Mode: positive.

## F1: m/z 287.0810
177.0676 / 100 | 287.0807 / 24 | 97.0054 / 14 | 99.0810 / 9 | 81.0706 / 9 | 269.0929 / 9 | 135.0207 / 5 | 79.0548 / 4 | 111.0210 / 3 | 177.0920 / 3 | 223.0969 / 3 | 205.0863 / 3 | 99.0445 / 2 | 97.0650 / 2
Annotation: [M+H]+ of C9H20O6P2, probably CCC1(COP(C)(=O)OC)COP(C)(=O)OC1. Class: Organooxygen compounds. Confidence 0.75. tR 3.5 min.
Candidates for C9H20O6P2 [M+H]+, with the chance of each: 75% CCC1(COP(C)(=O)OC)COP(C)(=O)OC1 | 25% something else
Annotated peaks: 81.0706: C6H9+ | 97.0054: CH6O3P+ | 99.0810: C6H11O+ | 135.0207: C4H8O3P+ | 177.0676: C7H14O3P+ | 287.0807: C9H21O6P2+ precursor

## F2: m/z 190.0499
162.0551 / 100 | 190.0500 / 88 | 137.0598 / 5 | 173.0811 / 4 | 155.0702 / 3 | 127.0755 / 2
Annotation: Tentatively Kynurenic acid, O=C(O)c1cc(=O)c2ccccc2[nH]1 (C10H7NO3, [M+H]+). Confidence 0.63. tR 2.8 min.
Candidates for C10H7NO3 [M+H]+, with the chance of each: 63% Kynurenic acid, O=C(O)c1cc(=O)c2ccccc2[nH]1 | 6% 8-hydroxy-2-quinolinecarboxylic acid, O=C(O)c1ccc2cccc(O)c2n1 | 31% something else
Annotated peaks: 162.0551: C9H8NO2+ (loss of CO) | 190.0500: C10H8NO3+ precursor

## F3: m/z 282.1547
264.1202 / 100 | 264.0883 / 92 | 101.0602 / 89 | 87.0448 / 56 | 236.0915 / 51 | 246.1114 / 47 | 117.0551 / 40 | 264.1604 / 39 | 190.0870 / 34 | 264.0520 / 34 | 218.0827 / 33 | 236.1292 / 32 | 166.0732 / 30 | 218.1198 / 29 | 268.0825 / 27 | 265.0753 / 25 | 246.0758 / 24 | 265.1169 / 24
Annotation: Best ion formula, uncertain: C11H24NO7+. This spectrum alone may not be enough to confirm it. tR 2.9 min.

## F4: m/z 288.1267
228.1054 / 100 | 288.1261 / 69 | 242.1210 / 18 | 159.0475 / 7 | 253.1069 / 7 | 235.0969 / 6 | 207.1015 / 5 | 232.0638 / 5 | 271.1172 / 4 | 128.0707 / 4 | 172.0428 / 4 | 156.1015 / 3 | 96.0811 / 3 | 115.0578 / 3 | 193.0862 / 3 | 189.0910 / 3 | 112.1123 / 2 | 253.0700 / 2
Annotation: Precursor loses CH2O2 to 242.1210, C2H4O2 to 228.1054. Tentative formulas, best first: C13H22NO4S+ (score 0.87, explains 78%). Top candidate: [M+H]+ of C13H21NO4S. Assuming C13H22NO4S+: peaks explained: 242.1210 C12H20NO2S+, 232.0638 C9H14NO4S+, 228.1054 C11H18NO2S+, 207.1015 C12H15O3+, 159.0475 C7H11O2S+, 128.0707 C6H10NO2+. tR 3.1 min.

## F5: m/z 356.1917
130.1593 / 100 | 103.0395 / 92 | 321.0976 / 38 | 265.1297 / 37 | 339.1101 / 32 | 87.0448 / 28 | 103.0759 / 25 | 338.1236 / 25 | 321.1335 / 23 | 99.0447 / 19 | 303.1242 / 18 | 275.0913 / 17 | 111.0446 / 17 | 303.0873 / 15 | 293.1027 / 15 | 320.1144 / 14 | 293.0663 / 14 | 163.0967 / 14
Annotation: Best ion formula, uncertain: C14H30NO9+. Confidence 0.82. tR 3.0 min.
Annotated peaks: 87.0448: C4H7O2+ | 99.0447: C5H7O2+ | 103.0395: C4H7O3+ | 103.0759: C5H11O2+ | 111.0446: C6H7O2+ | 163.0967: C7H15O4+

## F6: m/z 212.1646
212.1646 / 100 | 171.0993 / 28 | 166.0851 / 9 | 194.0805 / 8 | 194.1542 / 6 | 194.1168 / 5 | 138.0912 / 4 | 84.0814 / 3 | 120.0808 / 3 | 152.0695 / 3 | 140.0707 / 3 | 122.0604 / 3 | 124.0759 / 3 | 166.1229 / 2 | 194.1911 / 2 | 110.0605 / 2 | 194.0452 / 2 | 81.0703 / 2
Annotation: Best ion formula, uncertain: C12H22NO2+. tR 3.1 min.

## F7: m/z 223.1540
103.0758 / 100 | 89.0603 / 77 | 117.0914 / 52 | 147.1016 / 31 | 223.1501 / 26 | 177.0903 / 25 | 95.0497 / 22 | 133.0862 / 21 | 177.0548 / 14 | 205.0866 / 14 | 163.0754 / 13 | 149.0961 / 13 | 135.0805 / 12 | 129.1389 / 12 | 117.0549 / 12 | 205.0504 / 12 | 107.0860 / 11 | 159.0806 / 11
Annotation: Tentatively Tetraglyme, COCCOCCOCCOCCOC or a related isomer (C10H22O5, [M+H]+). Confidence 0.68. tR 3.5 min.
Candidates for C10H22O5 [M+H]+, with the chance of each: 19% Tetraglyme, COCCOCCOCCOCCOC | 81% something else
Annotated peaks: 89.0603: C4H9O2+ | 95.0497: C6H7O+ | 103.0758: C5H11O2+ | 107.0860: C8H11+ | 117.0549: C5H9O3+ | 117.0914: C6H13O2+ | 133.0862: C6H13O3+ (loss of C4H10O2) | 135.0805: C9H11O+ (loss of CH12O4) | 147.1016: C7H15O3+ (loss of C3H8O2)

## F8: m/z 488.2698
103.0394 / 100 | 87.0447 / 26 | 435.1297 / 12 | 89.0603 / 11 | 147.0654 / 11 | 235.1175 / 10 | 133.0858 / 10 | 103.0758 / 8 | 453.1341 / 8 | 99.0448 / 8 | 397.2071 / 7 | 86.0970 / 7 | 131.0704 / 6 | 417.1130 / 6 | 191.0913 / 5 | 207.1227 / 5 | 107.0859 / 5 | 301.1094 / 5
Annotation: Ion C20H42NO12+, likely [M+NH4]+ of C20H38O12; structure open. Class: Carboxylic acids and derivatives. Confidence 0.90. tR 4.0 min.
Candidates for C20H38O12 [M+NH4]+, with the chance of each: 23% CC(=O)OCCOCCOCCOCCOCCOCCOCCOCCOCC(=O)O | 13% COC(=O)CCOCCOCCOCCOCCOCCOCCOCCOCC(=O)O | 5% O=CCOCCOCCOCCOCCOCCOCCOCCOCCOCC(=O)O (in silico) | 59% something else
Annotated peaks: 87.0447: C4H7O2+ | 89.0603: C4H9O2+ | 99.0448: C5H7O2+ | 103.0394: C4H7O3+ | 103.0758: C5H11O2+ | 107.0859: C8H11+ | 131.0704: C6H11O3+ | 133.0858: C6H13O3+ | 147.0654: C6H11O4+ | 191.0913: C8H15O5+ | 207.1227: C9H19O5+ | 235.1175: C10H19O6+ | 397.2071: C17H33O10+ (loss of C3H9NO2)

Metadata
Source given for the study: environmental samples
Mass spectrometer: Q Exactive
Study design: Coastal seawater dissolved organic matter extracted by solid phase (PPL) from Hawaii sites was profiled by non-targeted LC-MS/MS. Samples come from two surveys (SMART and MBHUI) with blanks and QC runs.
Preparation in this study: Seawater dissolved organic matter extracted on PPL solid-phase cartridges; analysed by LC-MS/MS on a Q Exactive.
Setting: coastal survey (SMART)
Material: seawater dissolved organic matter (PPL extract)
Extract: PPL solid phase extraction
Title: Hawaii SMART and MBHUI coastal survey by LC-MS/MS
Tags: DOM, Hawaii, Non-targeted LC-MS/MS
Repository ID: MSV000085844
